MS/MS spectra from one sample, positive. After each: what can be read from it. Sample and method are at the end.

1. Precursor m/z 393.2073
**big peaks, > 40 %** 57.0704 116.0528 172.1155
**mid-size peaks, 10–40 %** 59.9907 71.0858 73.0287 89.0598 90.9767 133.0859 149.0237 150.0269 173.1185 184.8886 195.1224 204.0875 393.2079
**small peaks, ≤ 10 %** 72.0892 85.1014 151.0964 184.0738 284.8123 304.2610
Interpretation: Low-mass fragments fit 89.0598 C4H9O2+, 85.1014 C6H13+, 73.0287 C3H5O2+, 71.0858 C5H11+, 57.0704 C4H9+. Possible markers: 89.0598 (polyethylene glycol unit). Retention time: 5.4 min.

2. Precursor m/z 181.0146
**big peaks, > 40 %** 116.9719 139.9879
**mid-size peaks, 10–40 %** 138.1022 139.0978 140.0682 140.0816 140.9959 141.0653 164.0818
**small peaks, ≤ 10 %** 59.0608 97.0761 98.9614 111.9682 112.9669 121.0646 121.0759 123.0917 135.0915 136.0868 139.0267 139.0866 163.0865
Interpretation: Likely nickel adduct ion: NiC6H9N3+. Retention time: 5.4 min.

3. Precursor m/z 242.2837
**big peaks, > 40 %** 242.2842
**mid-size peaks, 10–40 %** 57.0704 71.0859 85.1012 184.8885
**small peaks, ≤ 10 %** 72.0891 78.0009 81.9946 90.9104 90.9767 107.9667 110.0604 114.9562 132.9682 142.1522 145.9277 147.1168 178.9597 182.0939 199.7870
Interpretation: Composition C16H36N+; not identified further. Likely class: Organonitrogen compounds. This scan alone may not settle the call. Retention time: 5.4 min.
Fragment ions: 242.2842 C16H36N+ precursor | 85.1012 C6H13+ | 71.0859 C5H11+ | 57.0704 C4H9+

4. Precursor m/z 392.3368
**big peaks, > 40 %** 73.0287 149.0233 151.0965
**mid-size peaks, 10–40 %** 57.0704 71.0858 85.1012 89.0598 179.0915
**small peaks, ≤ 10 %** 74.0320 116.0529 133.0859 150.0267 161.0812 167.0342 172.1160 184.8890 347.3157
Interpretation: Likely formula C21H42O5 ([M+NH4]+, ion C21H46NO5+). Retention time: 5.4 min.
Ranked candidates for C21H42O5 [M+NH4]+: CCCCCCCCCCCCCCOCCOCCOCCOC=O (in silico) 19% | other 81%
Fragment ions: 347.3157 C20H43O4+ (loss of CH3NO) | 179.0915 C7H15O5+ | 151.0965 C6H15O4+ | 85.1012 C6H13+ | 73.0287 C3H5O2+ | 71.0858 C5H11+ | 57.0704 C4H9+

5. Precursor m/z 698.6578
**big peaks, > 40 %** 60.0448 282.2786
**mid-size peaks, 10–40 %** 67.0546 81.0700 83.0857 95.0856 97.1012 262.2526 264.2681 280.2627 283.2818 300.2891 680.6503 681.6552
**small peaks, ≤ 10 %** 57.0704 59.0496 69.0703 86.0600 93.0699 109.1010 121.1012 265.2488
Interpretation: Losses from the precursor: H2O to 680.6503. Low-mass fragments fit 121.1012 C9H13+, 109.1010 C8H13+, 97.1012 C7H13+, 95.0856 C7H11+, 93.0699 C7H9+, 86.0600 C4H8NO+, 83.0857 C6H11+, 81.0700 C6H9+, 69.0703 C5H9+, 67.0546 C5H7+, 60.0448 C2H6NO+, 59.0496 C3H7O+, 57.0704 C4H9+. Tentative formulas, best first: C43H89NO3P+, score 0.14. Retention time: 5.5 min.

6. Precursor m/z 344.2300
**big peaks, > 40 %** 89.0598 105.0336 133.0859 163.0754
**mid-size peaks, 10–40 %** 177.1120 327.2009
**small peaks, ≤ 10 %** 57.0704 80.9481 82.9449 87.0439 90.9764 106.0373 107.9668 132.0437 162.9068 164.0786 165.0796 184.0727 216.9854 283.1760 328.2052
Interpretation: [M+NH4]+ of C14H30O8, probably heptaethylene glycol, OCCOCCOCCOCCOCCOCCOCCO. Likely class: Organooxygen compounds. Retention time: 5.5 min.
Ranked candidates for C14H30O8 [M+NH4]+: heptaethylene glycol, OCCOCCOCCOCCOCCOCCOCCO 88% | other 12%
Fragment ions: 327.2009 C14H31O8+ (loss of NH3) | 177.1120 C8H17O4+ (piece *CCOCCOCCOCCO) | 163.0754 C10H11O2+ | 133.0859 C6H13O3+ (piece *CCOCCOCCO) | 105.0336 C7H5O+ | 89.0598 C4H9O2+ (piece *CCOCCO) | 57.0704 C4H9+

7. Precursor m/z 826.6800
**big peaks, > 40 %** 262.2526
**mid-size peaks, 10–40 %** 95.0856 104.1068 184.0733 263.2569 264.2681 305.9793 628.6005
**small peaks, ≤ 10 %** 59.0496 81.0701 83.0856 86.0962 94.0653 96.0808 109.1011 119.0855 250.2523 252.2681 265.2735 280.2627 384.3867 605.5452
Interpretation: Ion formula probably C48H92NO9+. This scan alone may not settle the call. Retention time: 5.5 min.
Fragment ions: 280.2627 C18H34NO+ | 264.2681 C18H34N+ | 262.2526 C18H32N+ | 250.2523 C17H32N+ | 184.0733 C9H12O4+• | 104.1068 C5H14NO+ | 95.0856 C7H11+ | 81.0701 C6H9+ | 59.0496 C3H7O+

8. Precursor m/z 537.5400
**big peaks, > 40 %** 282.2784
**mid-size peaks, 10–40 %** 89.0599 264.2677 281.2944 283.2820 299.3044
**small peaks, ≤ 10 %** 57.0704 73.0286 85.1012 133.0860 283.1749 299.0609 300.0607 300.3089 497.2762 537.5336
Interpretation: Tentatively N-[2-(hexadecanoylamino)ethyl]hexadecanamide, CCCCCCCCCCCCCCCC(=O)NCCNC(=O)CCCCCCCCCCCCCCC or a related isomer (C34H68N2O2, [M+H]+). Likely class: Fatty Acyls. Retention time: 5.5 min.
Ranked candidates for C34H68N2O2 [M+H]+: N-[2-(hexadecanoylamino)ethyl]hexadecanamide, CCCCCCCCCCCCCCCC(=O)NCCNC(=O)CCCCCCCCCCCCCCC 69% | other 31%
Fragment ions: 537.5336 C34H69N2O2+ precursor | 299.3044 C18H39N2O+ | 282.2784 C18H36NO+ | 281.2944 C18H37N2+ | 264.2677 C18H34N+ | 73.0286 C3H5O2+ | 57.0704 C4H9+

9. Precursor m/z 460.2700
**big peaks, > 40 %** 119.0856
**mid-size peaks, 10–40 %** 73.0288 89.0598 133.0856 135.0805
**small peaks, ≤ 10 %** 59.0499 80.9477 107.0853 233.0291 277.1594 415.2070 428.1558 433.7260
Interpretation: Ion formula probably C26H38NO6+. This scan alone may not settle the call. Retention time: 5.5 min.
Fragment ions: 135.0805 C9H11O+ | 119.0856 C9H11+ | 73.0288 C3H5O2+

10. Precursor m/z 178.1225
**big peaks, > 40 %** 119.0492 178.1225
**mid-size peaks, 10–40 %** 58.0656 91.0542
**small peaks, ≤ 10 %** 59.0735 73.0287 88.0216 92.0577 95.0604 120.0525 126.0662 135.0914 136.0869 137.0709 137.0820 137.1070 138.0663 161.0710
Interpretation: Composition C11H16NO+; not identified further. This scan alone may not settle the call. Retention time: 5.5 min.
Ranked candidates for C11H16NO [M]+: (2-formylphenyl)methyl-trimethylazanium, C[N+](C)(C)Cc1ccccc1C=O 7% | (3-formylphenyl)methyl-trimethylazanium, C[N+](C)(C)Cc1cccc(C=O)c1 4% | other 89%
Fragment ions: 178.1225 C11H16NO+ precursor | 119.0492 C8H7O+ (loss of C3H9N) | 91.0542 C7H7+ (loss of C4H9NO) | 58.0656 C3H8N+

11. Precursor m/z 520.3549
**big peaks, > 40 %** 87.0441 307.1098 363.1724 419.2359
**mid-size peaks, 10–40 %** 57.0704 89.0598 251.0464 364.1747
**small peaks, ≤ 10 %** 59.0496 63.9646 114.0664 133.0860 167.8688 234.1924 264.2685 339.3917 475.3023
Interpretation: Tentatively bis(2,4-ditert-butylphenyl) ethyl phosphate, CCOP(=O)(Oc1ccc(C(C)(C)C)cc1C(C)(C)C)Oc1ccc(C(C)(C)C)cc1C(C)(C)C (C30H47O4P, [M+NH4]+). Retention time: 5.5 min.
Ranked candidates for C30H47O4P [M+NH4]+: bis(2,4-ditert-butylphenyl) ethyl phosphate, CCOP(=O)(Oc1ccc(C(C)(C)C)cc1C(C)(C)C)Oc1ccc(C(C)(C)C)cc1C(C)(C)C 52% | other 48%
Fragment ions: 419.2359 C24H36O4P+ | 363.1724 C20H28O4P+ | 307.1098 C16H20O4P+ | 264.2685 C18H34N+ | 251.0464 C12H12O4P+ | 59.0496 C3H7O+ | 57.0704 C4H9+

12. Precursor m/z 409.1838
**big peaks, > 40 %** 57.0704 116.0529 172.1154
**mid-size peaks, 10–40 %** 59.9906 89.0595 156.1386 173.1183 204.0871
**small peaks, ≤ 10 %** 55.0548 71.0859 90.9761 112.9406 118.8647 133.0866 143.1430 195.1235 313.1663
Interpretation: Ion formula probably C16H34KO9+. Another ion of the same compound would help confirm this. Some main peaks are unassigned, so the spectrum may be mixed. Retention time: 5.5 min.

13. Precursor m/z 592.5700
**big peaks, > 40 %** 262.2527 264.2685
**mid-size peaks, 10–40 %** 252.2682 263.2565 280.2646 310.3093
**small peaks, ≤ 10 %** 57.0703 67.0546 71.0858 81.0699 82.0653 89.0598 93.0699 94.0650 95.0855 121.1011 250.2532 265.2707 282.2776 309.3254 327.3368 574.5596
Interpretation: A weak lead: Cer 38:2;O2, C38H73NO3, [M+H]+. Retention time: 5.5 min.
Fragment ions: 310.3093 C20H40NO+ | 280.2646 C18H34NO+ | 264.2685 C18H34N+ | 262.2527 C18H32N+ | 252.2682 C17H34N+ | 121.1011 C9H13+ | 94.0650 C6H8N+ | 81.0699 C6H9+ | 57.0703 C4H9+

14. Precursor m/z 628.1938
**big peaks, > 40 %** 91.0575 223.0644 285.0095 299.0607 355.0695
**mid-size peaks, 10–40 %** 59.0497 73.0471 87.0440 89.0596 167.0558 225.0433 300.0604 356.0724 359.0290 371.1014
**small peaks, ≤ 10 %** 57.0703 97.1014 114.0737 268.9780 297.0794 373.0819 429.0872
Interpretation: Reads as siloxane background ion. Retention time: 5.5 min.

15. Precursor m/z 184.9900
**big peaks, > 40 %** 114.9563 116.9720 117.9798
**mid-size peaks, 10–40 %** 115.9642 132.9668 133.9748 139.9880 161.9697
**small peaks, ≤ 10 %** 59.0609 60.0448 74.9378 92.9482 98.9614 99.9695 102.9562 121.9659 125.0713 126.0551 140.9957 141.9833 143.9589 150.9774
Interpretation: Reads as inorganic or metal-containing ion. Retention time: 5.6 min.

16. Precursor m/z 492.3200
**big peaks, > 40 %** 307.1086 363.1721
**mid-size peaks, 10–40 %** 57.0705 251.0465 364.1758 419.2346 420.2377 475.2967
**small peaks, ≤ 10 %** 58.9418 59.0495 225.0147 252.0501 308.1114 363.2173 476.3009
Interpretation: Tentatively bis(2,4-ditert-butylphenyl) hydrogen phosphate, CC(C)(C)c1ccc(OP(=O)(O)Oc2ccc(C(C)(C)C)cc2C(C)(C)C)c(C(C)(C)C)c1 (C28H43O4P, [M+NH4]+). Likely class: Organic phosphoric acids and derivatives. Retention time: 5.6 min.
Ranked candidates for C28H43O4P [M+NH4]+: bis(2,4-ditert-butylphenyl) hydrogen phosphate, CC(C)(C)c1ccc(OP(=O)(O)Oc2ccc(C(C)(C)C)cc2C(C)(C)C)c(C(C)(C)C)c1 64% | bis(2,6-ditert-butylphenyl) hydrogen phosphate, CC(C)(C)c1cccc(C(C)(C)C)c1OP(=O)(O)Oc1c(C(C)(C)C)cccc1C(C)(C)C 4% | bis(3,5-ditert-butylphenyl) hydrogen phosphate, CC(C)(C)c1cc(OP(=O)(O)Oc2cc(C(C)(C)C)cc(C(C)(C)C)c2)cc(C(C)(C)C)c1 3% | other 29%
Fragment ions: 475.2967 C28H44O4P+ (loss of NH3) | 419.2346 C24H36O4P+ (loss of C4H11N) | 363.1721 C20H28O4P+ | 307.1086 C16H20O4P+ | 251.0465 C12H12O4P+ | 59.0495 C3H7O+ | 57.0705 C4H9+

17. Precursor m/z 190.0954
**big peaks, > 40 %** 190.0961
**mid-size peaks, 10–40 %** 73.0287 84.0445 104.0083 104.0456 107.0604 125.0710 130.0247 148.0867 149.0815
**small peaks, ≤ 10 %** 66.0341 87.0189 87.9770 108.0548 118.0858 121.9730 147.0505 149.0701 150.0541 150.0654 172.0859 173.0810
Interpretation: Losses from the precursor: H2O to 172.0859. Low-mass fragments fit 148.0867 C8H10N3+, 118.0858 C5H12NO2+, 108.0548 C5H6N3+, 107.0604 C6H7N2+, 84.0445 C4H6NO+, 66.0341 C4H4N+. Possible markers: 84.0445 (glutamate or glutamine fragment). Retention time: 5.6 min.

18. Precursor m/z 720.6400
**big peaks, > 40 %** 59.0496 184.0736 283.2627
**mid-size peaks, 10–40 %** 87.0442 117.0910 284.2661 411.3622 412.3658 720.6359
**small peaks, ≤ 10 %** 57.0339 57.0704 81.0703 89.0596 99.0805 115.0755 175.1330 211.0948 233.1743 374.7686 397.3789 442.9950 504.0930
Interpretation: Low-mass fragments fit 89.0596 C4H9O2+, 87.0442 C4H7O2+, 59.0496 C3H7O+, 57.0704 C4H9+, 57.0339 C3H5O+. Retention time: 5.6 min.

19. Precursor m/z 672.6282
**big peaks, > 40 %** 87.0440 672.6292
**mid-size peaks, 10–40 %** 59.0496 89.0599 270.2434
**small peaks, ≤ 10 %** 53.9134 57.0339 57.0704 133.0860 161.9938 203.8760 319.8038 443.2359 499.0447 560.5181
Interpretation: Low-mass fragments fit 89.0599 C4H9O2+, 87.0440 C4H7O2+, 59.0496 C3H7O+, 57.0704 C4H9+, 57.0339 C3H5O+. Possible markers: 89.0599 (polyethylene glycol unit). Retention time: 5.7 min.

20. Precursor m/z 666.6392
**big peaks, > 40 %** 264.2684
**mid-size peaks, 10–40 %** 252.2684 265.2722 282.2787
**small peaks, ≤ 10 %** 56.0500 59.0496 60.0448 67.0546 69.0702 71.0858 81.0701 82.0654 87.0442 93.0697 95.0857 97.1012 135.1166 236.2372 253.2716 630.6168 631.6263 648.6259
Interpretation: Likely the lipid Cer 42:1;O3 (C42H83NO4, [M+H]+). Retention time: 5.7 min.
Fragment ions: 630.6168 C42H80NO2+ (loss of 2 H2O) | 282.2787 C18H36NO+ | 264.2684 C18H34N+ | 252.2684 C17H34N+ | 95.0857 C7H11+ | 87.0442 C4H7O2+ | 59.0496 C3H7O+

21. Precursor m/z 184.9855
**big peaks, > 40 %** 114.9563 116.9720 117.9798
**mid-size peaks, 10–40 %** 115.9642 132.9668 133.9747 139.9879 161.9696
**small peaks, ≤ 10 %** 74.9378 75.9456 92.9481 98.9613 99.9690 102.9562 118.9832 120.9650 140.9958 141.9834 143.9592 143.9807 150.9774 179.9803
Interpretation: Reads as inorganic or metal-containing ion. Retention time: 5.7 min.

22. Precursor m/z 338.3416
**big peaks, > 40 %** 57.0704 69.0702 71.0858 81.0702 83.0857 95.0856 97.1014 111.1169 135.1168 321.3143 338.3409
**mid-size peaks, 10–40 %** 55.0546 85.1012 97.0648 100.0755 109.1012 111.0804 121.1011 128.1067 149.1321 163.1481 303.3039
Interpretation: Likely formula C22H43NO ([M+H]+, ion C22H44NO+). Likely class: Fatty Acyls. Retention time: 5.7 min.
Fragment ions: 338.3409 C22H44NO+ precursor | 321.3143 C22H41O+ (loss of NH3) | 303.3039 C22H39+ (loss of H2O + NH3) | 163.1481 C12H19+ | 149.1321 C11H17+ | 135.1168 C10H15+ | 128.1067 C7H14NO+ | 121.1011 C9H13+ | 111.1169 C8H15+ | 111.0804 C7H11O+ | 109.1012 C8H13+ | 100.0755 C5H10NO+ | 97.1014 C7H13+ | 97.0648 C6H9O+ | 95.0856 C7H11+ | 85.1012 C6H13+ | 83.0857 C6H11+ | 81.0702 C6H9+ | 71.0858 C5H11+ | 69.0702 C5H9+ | 57.0704 C4H9+ | 55.0546 C4H7+

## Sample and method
Organism or sample type: Homo sapiens
Instrument: Q Exactive
Study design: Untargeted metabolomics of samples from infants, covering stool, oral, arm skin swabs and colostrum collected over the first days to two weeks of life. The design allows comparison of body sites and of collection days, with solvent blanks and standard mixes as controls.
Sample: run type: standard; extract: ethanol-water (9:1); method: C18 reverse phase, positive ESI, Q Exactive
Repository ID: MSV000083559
